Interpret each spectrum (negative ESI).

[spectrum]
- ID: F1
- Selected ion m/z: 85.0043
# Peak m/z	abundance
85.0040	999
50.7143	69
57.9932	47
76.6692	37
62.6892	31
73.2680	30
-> The ion is C2HN2O2-. This scan alone may not settle the call. Observed at 8.4 min. CE 35.

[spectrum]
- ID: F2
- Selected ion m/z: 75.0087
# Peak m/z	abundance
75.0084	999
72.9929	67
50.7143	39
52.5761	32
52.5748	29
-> The ion is C2H3O3-. This scan alone may not settle the call. Observed at 8.4 min. CE 35.

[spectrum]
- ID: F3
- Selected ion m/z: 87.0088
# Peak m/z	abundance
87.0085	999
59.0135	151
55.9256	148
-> C3H3O3-; most likely C3H4O3 as [M-H]-. No structure assigned. This scan alone may not settle the call. Observed at 8.4 min. CE 35.
Candidates for C3H4O3 [M-H]-, with the chance of each: Pyruvic acid, CC(=O)C(=O)O, p=37% | 3-Oxopropanoic acid, O=CCC(=O)O, p=7% | none of these, p=56%
Peak assignments: 87.0085: C3H3O3- precursor | 59.0135: C2H3O2- loss of CO

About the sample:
Organism or sample type: Homo sapiens
MS platform: Thermo Orbitrap Fusion Lumos Tribrid
Material: pre-infusion CD19 CAR-T cells
Clinical group: leukemia
Method: HILIC negative mode
This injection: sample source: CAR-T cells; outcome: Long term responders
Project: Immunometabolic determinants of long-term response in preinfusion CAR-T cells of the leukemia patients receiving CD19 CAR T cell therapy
